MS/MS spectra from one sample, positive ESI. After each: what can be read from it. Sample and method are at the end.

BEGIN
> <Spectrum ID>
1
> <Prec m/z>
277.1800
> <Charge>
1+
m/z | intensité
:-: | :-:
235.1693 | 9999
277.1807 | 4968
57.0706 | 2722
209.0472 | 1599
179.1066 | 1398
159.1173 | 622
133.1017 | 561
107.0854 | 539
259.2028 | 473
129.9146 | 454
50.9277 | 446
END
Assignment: Tentatively (2,6-ditert-butyl-4-formylphenyl) acetate, CC(=O)Oc1c(C(C)(C)C)cc(C=O)cc1C(C)(C)C or a related isomer (C17H24O3, [M+H]+). Estimated probability 0.50. RT 5.8 min.
Peak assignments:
m/z 57.0706 C4H9+
m/z 107.0854 C8H11+
m/z 133.1017 C10H13+
m/z 159.1173 C12H15+
m/z 179.1066 C11H15O2+ loss of C6H10O
m/z 235.1693 C15H23O2+ loss of C2H2O
m/z 277.1807 precursor
Possible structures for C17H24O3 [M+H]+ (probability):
(2,6-ditert-butyl-4-formylphenyl) acetate, CC(=O)Oc1c(C(C)(C)C)cc(C=O)cc1C(C)(C)C: 21%
(2,4-ditert-butyl-6-formylphenyl) acetate, CC(=O)Oc1c(C=O)cc(C(C)(C)C)cc1C(C)(C)C: 5%
(3,6-ditert-butyl-2-formylphenyl) acetate, CC(=O)Oc1c(C(C)(C)C)ccc(C(C)(C)C)c1C=O: 3%
CC(=O)OC=C1C=C(C(C)(C)C)C(=O)C(C(C)(C)C)=C1: 3%
not listed: 68%

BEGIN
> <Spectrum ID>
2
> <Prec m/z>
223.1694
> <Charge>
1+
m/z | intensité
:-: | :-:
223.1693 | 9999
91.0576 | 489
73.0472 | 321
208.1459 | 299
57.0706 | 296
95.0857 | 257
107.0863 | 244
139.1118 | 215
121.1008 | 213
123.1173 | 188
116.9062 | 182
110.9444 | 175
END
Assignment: Ion formula C14H23O2+; adduct and structure open. Estimated probability 0.95. RT 5.5 min.
Peak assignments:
m/z 57.0706 C4H9+
m/z 95.0857 C7H11+
m/z 107.0863 C8H11+
m/z 121.1008 C9H13+
m/z 123.1173 C9H15+
m/z 139.1118 C9H15O+ loss of C5H8O
m/z 208.1459 C13H20O2+•
m/z 223.1693 precursor
Possible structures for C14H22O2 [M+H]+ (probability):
CC(=O)C1C(=O)CC(C)C2CCC(C)CC12: 11%
not listed: 89%

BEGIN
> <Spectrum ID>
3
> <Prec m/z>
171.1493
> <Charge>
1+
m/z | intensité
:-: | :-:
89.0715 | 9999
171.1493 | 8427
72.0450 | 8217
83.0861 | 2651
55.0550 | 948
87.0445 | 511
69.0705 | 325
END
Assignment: C9H19N2O+; most likely C9H18N2O as [M+H]+. No structure assigned. Estimated probability 0.90. RT 5.7 min.
Peak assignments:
m/z 55.0550 C4H7+
m/z 72.0450 C3H6NO+ loss of C6H13N
m/z 83.0861 C6H11+ loss of C3H8N2O
m/z 89.0715 C3H9N2O+ loss of C6H10
m/z 171.1493 precursor
Possible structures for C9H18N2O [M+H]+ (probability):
3-Cyclohexyl-1,1-dimethylurea, CN(C)C(=O)NC1CCCCC1: 28%
not listed: 72%

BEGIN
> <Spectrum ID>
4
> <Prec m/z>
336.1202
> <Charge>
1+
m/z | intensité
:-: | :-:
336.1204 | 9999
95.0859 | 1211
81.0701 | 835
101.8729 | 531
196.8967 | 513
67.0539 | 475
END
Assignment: Tentatively Coumarin 314, CCOC(=O)c1cc2cc3c4c(c2oc1=O)CCCN4CCC3 or a related isomer (C18H19NO4, [M+Na]+). This ion alone may not settle the call. Estimated probability 0.50. RT 5.7 min.
Peak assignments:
m/z 67.0539 C5H7+
m/z 81.0701 C6H9+
m/z 95.0859 C7H11+
m/z 336.1204 precursor

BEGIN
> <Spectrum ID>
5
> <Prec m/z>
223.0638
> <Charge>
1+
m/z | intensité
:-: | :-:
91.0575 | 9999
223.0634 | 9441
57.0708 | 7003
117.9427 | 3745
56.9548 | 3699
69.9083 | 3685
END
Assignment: Reads as metal adduct ion. This scan alone may not settle the call. Estimated probability 0.82. RT 5.5 min.

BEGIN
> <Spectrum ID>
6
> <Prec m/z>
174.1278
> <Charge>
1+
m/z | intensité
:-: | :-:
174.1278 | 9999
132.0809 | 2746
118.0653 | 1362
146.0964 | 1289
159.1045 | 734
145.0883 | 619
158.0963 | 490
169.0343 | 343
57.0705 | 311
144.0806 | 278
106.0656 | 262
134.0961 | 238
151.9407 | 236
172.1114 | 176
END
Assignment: [M+H]+ of C12H15N, probably 2,2,4-Trimethyl-1,2-dihydroquinoline, CC1=CC(C)(C)Nc2ccccc21. Likely class: Quinolines and derivatives. Estimated probability 0.85. RT 5.8 min.
Peak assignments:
m/z 57.0705 C4H9+
m/z 106.0656 C7H8N+ loss of C5H8
m/z 118.0653 C8H8N+ loss of C4H8
m/z 132.0809 C9H10N+ loss of C3H6
m/z 134.0961 C9H12N+ loss of C3H4
m/z 144.0806 C10H10N+ loss of C2H6
m/z 145.0883 C10H11N+•
m/z 146.0964 C10H12N+ loss of C2H4
m/z 158.0963 C11H12N+ loss of CH4
m/z 159.1045 C11H13N+•
m/z 174.1278 precursor
Possible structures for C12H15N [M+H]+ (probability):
2,2,4-Trimethyl-1,2-dihydroquinoline, CC1=CC(C)(C)Nc2ccccc21: 85%
not listed: 15%

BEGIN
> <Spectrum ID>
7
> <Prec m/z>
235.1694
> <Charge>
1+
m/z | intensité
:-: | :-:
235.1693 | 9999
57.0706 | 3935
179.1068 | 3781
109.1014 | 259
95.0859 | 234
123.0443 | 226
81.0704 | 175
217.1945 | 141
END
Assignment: [M+H]+ of C15H22O2, probably 3,5-Ditert-butyl-4-hydroxybenzaldehyde, CC(C)(C)c1cc(C=O)cc(C(C)(C)C)c1O. Estimated probability 0.88. RT 5.7 min.
Peak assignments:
m/z 57.0706 C4H9+ (piece *C(C)(C)C)
m/z 81.0704 C6H9+
m/z 95.0859 C7H11+
m/z 109.1014 C8H13+
m/z 123.0443 C7H7O2+
m/z 179.1068 C11H15O2+ (piece *c1cc(C=O)cc(C(C)(C)C)c1O)
m/z 235.1693 precursor
Possible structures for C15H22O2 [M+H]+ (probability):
3,5-Ditert-butyl-4-hydroxybenzaldehyde, CC(C)(C)c1cc(C=O)cc(C(C)(C)C)c1O: 88%
3,5-Di-tert-butylsalicylaldehyde, CC(C)(C)c1cc(C=O)c(O)c(C(C)(C)C)c1: 6%
not listed: 6%

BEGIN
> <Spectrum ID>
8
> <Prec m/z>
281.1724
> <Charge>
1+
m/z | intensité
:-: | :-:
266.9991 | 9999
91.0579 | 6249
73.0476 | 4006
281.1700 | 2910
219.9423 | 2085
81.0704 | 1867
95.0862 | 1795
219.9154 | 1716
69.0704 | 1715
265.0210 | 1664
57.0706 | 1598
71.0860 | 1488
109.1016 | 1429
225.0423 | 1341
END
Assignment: Best ion formula, uncertain: C14H26NaO4+. Much of the strong signal is not assigned to this ion. RT 5.5 min.

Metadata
Instrument: Q Exactive HF
Study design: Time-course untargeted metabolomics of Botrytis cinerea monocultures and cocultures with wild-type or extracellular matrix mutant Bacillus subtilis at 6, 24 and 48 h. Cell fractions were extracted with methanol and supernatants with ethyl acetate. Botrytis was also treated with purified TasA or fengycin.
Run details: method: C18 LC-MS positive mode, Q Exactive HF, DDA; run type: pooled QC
Title: Botrytis-Bacillus - Interaction
